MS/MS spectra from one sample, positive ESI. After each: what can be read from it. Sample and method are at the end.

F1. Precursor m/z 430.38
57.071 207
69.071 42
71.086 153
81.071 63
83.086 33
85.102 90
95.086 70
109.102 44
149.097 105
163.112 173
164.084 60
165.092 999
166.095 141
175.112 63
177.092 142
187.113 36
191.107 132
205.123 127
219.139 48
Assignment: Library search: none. No formula scored well. Small ions: 165.092 C10H13O2+, 163.112 C11H15O+, 149.097 C10H13O+, 95.086 C7H11+, 85.102 C6H13+. RT = 579 s

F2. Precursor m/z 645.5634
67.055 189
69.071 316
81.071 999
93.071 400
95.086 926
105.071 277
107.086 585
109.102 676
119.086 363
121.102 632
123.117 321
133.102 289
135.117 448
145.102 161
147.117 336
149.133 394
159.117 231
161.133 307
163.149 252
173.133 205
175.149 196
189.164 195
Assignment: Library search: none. No formula scored well. Small ions: 173.133 C13H17+, 163.149 C12H19+, 161.133 C12H17+, 159.117 C12H15+, 149.133 C11H17+, 145.102 C11H13+, 123.117 C9H15+, 119.086 C9H11+, 109.102 C8H13+, 107.086 C8H11+, 105.071 C8H9+, 93.071 C7H9+. RT = 580 s

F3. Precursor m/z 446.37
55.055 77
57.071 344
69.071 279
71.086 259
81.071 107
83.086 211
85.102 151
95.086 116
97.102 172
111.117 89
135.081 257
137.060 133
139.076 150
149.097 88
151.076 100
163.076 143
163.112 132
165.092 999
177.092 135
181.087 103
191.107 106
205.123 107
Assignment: Tentative composition C29H49O3+. What was isolated is the M+1 isotope of that ion. (p = 0.65). RT = 577 s

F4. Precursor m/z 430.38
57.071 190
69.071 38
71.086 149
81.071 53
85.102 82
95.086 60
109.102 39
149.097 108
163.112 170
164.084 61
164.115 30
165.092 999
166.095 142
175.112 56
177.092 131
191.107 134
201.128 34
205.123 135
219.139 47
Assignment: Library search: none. No formula scored well. Small ions: 165.092 C10H13O2+, 163.112 C11H15O+, 149.097 C10H13O+, 95.086 C7H11+. RT = 575 s

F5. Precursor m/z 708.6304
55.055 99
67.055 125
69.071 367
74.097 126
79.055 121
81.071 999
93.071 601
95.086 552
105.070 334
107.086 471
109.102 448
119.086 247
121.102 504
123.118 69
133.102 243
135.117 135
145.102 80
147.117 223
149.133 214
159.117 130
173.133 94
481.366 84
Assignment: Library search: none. No formula scored well. Small ions: 173.133 C13H17+, 159.117 C12H15+, 149.133 C11H17+, 145.102 C11H13+, 119.086 C9H11+, 107.086 C8H11+, 105.070 C8H9+, 95.086 C7H11+. RT = 580 s

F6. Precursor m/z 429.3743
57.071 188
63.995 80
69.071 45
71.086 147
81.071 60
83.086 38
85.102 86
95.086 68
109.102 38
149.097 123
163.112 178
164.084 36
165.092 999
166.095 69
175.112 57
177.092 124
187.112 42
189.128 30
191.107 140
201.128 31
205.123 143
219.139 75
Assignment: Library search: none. No formula scored well. Small ions: 165.092 C10H13O2+, 163.112 C11H15O+, 149.097 C10H13O+, 95.086 C7H11+, 81.071 C6H9+. RT = 578 s

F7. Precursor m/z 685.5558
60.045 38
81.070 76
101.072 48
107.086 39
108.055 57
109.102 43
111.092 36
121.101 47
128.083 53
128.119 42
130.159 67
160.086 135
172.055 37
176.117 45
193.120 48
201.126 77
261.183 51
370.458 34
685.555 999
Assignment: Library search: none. No formula scored well. Small ions: 130.159 C8H20N+, 111.092 C6H11N2+, 107.086 C8H11+, 81.070 C6H9+. RT = 578 s

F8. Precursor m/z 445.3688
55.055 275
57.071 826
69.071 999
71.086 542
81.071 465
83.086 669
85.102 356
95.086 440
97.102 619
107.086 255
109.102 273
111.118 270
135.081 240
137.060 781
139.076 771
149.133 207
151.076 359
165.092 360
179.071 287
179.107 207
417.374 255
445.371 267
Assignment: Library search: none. No formula scored well. Small ions: 165.092 C10H13O2+, 151.076 C9H11O2+, 149.133 C11H17+, 139.076 C8H11O2+, 137.060 C8H9O2+, 135.081 C9H11O+, 109.102 C8H13+, 107.086 C8H11+, 97.102 C7H13+, 95.086 C7H11+, 83.086 C6H11+. RT = 579 s

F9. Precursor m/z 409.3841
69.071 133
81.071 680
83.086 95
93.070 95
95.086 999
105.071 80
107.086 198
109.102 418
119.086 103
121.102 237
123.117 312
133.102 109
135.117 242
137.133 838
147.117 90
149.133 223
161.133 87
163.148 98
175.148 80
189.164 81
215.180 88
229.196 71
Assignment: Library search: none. No formula scored well. Small ions: 163.148 C12H19+, 161.133 C12H17+, 149.133 C11H17+, 137.133 C10H17+, 123.117 C9H15+, 119.086 C9H11+, 109.102 C8H13+, 107.086 C8H11+, 105.071 C8H9+, 95.086 C7H11+, 93.070 C7H9+. RT = 575 s

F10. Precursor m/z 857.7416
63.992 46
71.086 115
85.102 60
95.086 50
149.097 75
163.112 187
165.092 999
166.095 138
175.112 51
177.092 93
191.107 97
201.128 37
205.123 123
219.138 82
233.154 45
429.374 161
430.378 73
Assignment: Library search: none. No formula scored well. Small ions: 165.092 C10H13O2+, 163.112 C11H15O+, 149.097 C10H13O+, 95.086 C7H11+, 85.102 C6H13+. RT = 576 s

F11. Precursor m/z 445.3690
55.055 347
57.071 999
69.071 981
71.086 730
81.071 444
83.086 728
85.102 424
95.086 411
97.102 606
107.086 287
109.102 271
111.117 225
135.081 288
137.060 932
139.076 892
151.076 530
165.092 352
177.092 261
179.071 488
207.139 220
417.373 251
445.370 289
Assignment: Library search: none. No formula scored well. Small ions: 165.092 C10H13O2+, 151.076 C9H11O2+, 139.076 C8H11O2+, 137.060 C8H9O2+, 135.081 C9H11O+, 111.117 C8H15+, 109.102 C8H13+, 107.086 C8H11+, 95.086 C7H11+, 85.102 C6H13+. RT = 575 s

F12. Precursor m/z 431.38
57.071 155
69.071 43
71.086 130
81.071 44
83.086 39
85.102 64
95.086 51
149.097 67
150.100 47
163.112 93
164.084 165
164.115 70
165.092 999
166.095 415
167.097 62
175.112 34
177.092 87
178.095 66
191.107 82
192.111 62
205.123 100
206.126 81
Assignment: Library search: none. No formula scored well. Small ions: 165.092 C10H13O2+, 163.112 C11H15O+, 149.097 C10H13O+, 95.086 C7H11+. RT = 578 s

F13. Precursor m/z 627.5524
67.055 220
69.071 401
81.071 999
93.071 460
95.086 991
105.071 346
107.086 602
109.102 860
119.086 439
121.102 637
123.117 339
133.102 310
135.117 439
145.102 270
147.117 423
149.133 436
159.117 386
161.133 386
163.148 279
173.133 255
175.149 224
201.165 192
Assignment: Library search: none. No formula scored well. Small ions: 173.133 C13H17+, 163.148 C12H19+, 161.133 C12H17+, 159.117 C12H15+, 149.133 C11H17+, 145.102 C11H13+, 123.117 C9H15+, 119.086 C9H11+, 109.102 C8H13+, 107.086 C8H11+, 105.071 C8H9+, 95.086 C7H11+. RT = 579 s

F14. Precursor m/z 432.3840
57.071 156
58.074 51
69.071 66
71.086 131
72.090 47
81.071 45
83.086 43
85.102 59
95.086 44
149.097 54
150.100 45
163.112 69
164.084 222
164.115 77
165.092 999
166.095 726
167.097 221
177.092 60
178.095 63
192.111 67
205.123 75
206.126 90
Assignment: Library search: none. No formula scored well. Small ions: 165.092 C10H13O2+, 163.112 C11H15O+, 149.097 C10H13O+. RT = 580 s

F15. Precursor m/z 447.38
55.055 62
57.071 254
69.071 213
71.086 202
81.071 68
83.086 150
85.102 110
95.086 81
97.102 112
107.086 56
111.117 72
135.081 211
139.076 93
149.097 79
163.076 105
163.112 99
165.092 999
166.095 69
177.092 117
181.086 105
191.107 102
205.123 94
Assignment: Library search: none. No formula scored well. Small ions: 165.092 C10H13O2+, 163.112 C11H15O+, 149.097 C10H13O+, 139.076 C8H11O2+, 135.081 C9H11O+, 111.117 C8H15+, 97.102 C7H13+, 95.086 C7H11+, 81.071 C6H9+. RT = 576 s

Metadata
Sample origin: Euphorbiaceae
Instrument: Q-Exactive Plus
Preparation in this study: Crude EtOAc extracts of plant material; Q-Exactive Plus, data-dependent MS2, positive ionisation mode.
Setting: New Caledonia
Material: plant crude extract
Method: Q-Exactive Plus, ddMS2, positive mode
Extract: ethyl acetate
Data set: New Caledonian Euphorbiaceae part1
Accession: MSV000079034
